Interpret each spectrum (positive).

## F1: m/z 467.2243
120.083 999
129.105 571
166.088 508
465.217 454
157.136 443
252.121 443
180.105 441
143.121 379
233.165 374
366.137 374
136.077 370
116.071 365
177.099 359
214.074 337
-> Fragments with one fitting formula: 116.071 C5H10NO2+. Formula: undetermined. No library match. Retention time: 3.6 min.

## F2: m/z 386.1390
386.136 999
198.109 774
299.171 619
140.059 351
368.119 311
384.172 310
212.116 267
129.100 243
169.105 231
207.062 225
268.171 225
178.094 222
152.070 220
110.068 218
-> Formula: undetermined. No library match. Retention time: 1.6 min.

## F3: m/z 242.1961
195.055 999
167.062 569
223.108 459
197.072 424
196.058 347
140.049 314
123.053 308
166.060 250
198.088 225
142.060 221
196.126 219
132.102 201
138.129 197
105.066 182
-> Fragments with one fitting formula: 138.129 C9H16N+. Formula: undetermined. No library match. Retention time: 2.3 min.

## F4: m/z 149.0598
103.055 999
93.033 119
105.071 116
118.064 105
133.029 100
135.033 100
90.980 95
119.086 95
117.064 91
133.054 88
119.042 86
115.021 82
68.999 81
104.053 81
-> C9H9O2+; most likely C9H8O2 as [M+H]+. No structure assigned. Estimated probability 0.84. Retention time: 0.5 min.
Peaks: 133.029: C8H5O2+; 105.071: C8H9+; 103.055: C8H7+; 93.033: C6H5O+

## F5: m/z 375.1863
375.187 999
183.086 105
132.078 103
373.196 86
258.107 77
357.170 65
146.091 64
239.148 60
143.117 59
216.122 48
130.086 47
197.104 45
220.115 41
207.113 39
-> Tentative composition C15H27N4O7+. This scan alone may not settle the call. Estimated probability 0.52. Retention time: 0.7 min.
Peaks: 375.187: C15H27N4O7+ (precursor); 258.107: C10H16N3O5+; 207.113: C11H15N2O2+; 197.104: C8H13N4O2+; 183.086: C6H15O6+; 143.117: C7H15N2O+; 130.086: C6H12NO2+
Structure candidates for C15H26N4O7 [M+H]+, most likely first: 0.06 Asn-Glu-Leu, CC(C)CC(NC(=O)C(CCC(=O)O)NC(=O)C(N)CC(N)=O)C(=O)O; 0.04 Asn-Glu-Ile, CCC(C)C(NC(=O)C(CCC(=O)O)NC(=O)C(N)CC(N)=O)C(=O)O; 0.90 none of these

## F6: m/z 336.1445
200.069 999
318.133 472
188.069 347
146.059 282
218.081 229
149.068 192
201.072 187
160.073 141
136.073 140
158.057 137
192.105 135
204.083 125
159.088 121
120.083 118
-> Tentative composition C17H22NO6+. Estimated probability 0.57. Retention time: 2.4 min.
Peaks: 318.133: C17H20NO5+; 218.081: C12H12NO3+; 200.069: C12H10NO2+; 188.069: C11H10NO2+; 146.059: C9H8NO+

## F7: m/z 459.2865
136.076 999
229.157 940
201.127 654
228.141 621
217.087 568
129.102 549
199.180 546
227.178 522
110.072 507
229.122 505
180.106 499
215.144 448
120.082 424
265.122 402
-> Tentative composition C26H39N2O5+. Another ion of the same compound would help confirm this. Estimated probability 0.54. Retention time: 3.7 min.
Peaks: 229.157: C16H21O+; 229.122: C15H17O2+; 227.178: C17H23+; 217.087: C13H13O3+; 215.144: C15H19O+; 201.127: C14H17O+; 199.180: C11H23N2O+; 136.076: C8H10NO+; 129.102: C6H13N2O+; 120.082: C8H10N+

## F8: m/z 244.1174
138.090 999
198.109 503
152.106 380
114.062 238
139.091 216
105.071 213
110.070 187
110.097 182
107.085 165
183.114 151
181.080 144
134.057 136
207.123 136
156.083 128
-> Tentative composition C11H18NO5+. Some main peaks are unassigned, so the spectrum may be mixed. Retention time: 1.3 min.

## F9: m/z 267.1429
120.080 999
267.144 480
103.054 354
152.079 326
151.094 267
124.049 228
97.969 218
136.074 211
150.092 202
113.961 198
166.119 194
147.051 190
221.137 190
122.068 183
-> Precursor loses CH2O2 to 221.137. Formula: undetermined. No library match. Retention time: 1.4 min.

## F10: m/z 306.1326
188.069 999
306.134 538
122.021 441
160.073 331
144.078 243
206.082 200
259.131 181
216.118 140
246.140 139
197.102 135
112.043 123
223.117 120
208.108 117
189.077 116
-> Precursor loses C6H10O4 to 160.073, C6H10O5 to 144.078. Formula: undetermined. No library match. Retention time: 1.4 min.

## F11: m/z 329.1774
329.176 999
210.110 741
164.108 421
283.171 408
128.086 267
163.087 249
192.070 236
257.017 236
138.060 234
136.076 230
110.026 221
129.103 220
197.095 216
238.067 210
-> Precursor loses CH2O2 to 283.171. Fragments with one fitting formula: 129.103 C6H13N2O+. Formula: undetermined. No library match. Retention time: 1.6 min.

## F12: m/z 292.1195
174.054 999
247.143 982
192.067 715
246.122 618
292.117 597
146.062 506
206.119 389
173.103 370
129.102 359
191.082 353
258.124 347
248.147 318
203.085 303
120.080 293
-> Precursor loses C3H2O3 to 206.119, C6H10O4 to 146.062. Formula: undetermined. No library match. Retention time: 2.7 min.

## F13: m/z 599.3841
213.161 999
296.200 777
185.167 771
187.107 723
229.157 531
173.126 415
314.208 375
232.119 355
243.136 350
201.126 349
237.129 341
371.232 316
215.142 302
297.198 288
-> Formula: undetermined. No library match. Retention time: 3.6 min.

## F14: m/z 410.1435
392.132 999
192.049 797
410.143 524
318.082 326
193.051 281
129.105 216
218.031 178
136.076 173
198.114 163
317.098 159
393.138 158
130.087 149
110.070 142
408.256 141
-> Precursor loses H2O to 392.132. Fragments with one fitting formula: 136.076 C8H10NO+. Formula: undetermined. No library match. Retention time: 3.3 min.

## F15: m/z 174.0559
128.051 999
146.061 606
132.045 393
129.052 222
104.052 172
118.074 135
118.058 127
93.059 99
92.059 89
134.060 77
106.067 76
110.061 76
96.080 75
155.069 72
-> C10H8NO2+; most likely C10H7NO2 as [M+H]+. No structure assigned. Retention time: 3.1 min.

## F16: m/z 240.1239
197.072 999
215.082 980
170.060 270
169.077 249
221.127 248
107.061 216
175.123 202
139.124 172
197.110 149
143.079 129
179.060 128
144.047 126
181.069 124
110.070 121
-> Formula: undetermined. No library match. Retention time: 2.7 min.

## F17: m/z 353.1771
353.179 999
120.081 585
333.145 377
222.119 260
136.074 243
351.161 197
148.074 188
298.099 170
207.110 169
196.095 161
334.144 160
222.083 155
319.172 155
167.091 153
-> Fragments with one fitting formula: 120.081 C8H10N+. Formula: undetermined. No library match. Retention time: 0.9 min.

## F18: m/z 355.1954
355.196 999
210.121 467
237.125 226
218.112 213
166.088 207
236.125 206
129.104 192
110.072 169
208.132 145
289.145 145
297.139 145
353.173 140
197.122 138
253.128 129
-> Formula: undetermined. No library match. Retention time: 1.5 min.

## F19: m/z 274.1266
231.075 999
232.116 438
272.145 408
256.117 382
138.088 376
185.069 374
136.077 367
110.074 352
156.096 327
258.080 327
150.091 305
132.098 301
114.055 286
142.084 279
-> Precursor loses H2O to 256.117, C2H2O to 232.116, C5H8O4 to 142.084. Fragments with one fitting formula: 114.055 C5H8NO2+. Formula: undetermined. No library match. Retention time: 1.0 min.

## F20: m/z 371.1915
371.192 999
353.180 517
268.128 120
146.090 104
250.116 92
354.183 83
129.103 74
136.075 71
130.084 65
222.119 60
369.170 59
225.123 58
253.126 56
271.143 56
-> Precursor loses H2O to 353.180. Fragments with one fitting formula: 129.103 C6H13N2O+. Formula: undetermined. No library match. Retention time: 0.7 min.

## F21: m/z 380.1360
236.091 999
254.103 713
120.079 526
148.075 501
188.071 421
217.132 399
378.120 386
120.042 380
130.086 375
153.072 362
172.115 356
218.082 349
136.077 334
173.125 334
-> Precursor loses C6H10O5 to 218.082. Fragments with one fitting formula: 136.077 C8H10NO+. Formula: undetermined. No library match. Retention time: 1.2 min.

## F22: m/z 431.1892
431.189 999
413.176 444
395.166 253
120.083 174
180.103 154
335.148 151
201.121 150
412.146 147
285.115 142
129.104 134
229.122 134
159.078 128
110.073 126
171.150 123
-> Precursor loses H2O to 413.176, 2 H2O to 395.166. Fragments with one fitting formula: 171.150 C9H19N2O+. Formula: undetermined. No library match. Retention time: 3.7 min.

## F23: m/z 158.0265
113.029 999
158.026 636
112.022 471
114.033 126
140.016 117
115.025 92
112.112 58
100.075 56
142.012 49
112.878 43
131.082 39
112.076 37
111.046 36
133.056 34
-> Precursor loses H2O to 140.016, CH2O2 to 112.022. Candidate ion formulas, none certain: C6H8NO2S+, score 0.71. The first would be C6H7NO2S as [M+H]+. If C6H8NO2S+: peaks explained: 140.016 C6H6NOS+, 112.022 C5H6NS+. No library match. Retention time: 0.6 min.

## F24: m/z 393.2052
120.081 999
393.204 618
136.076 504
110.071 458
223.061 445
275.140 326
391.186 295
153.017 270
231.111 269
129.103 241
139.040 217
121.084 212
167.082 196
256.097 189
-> Fragments with one fitting formula: 136.076 C8H10NO+, 129.103 C6H13N2O+, 120.081 C8H10N+. Formula: undetermined. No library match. Retention time: 2.9 min.

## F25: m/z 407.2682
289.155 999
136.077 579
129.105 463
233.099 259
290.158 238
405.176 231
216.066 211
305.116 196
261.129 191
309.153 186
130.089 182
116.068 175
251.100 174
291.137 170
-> Formula: undetermined. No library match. Retention time: 3.1 min.

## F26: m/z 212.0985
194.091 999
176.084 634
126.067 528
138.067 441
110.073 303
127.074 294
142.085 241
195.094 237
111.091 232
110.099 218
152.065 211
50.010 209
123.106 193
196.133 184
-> Formula: undetermined. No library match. Retention time: 1.1 min.

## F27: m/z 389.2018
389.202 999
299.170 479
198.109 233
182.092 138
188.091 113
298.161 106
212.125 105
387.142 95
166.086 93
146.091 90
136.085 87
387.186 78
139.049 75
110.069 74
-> Formula: undetermined. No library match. Retention time: 1.6 min.

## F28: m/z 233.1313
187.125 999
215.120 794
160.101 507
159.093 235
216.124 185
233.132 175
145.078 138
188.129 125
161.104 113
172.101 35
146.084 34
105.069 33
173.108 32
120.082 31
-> Precursor loses H2O to 215.120, CH2O2 to 187.125. Formula: undetermined. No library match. Retention time: 3.6 min.

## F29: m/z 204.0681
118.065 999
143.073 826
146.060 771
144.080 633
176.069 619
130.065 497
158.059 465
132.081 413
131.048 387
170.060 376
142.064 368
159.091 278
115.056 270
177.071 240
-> Formula: undetermined. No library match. Retention time: 0.9 min.

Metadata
Listed for the study as a whole: Homo sapiens, Rattus norvegicus
Acquired on: maXis
Preparation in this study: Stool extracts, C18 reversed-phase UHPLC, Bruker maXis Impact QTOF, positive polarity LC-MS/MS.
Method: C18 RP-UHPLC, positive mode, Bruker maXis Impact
Material: stool
Dataset: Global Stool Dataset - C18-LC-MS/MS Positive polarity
Tags: Stool
Repository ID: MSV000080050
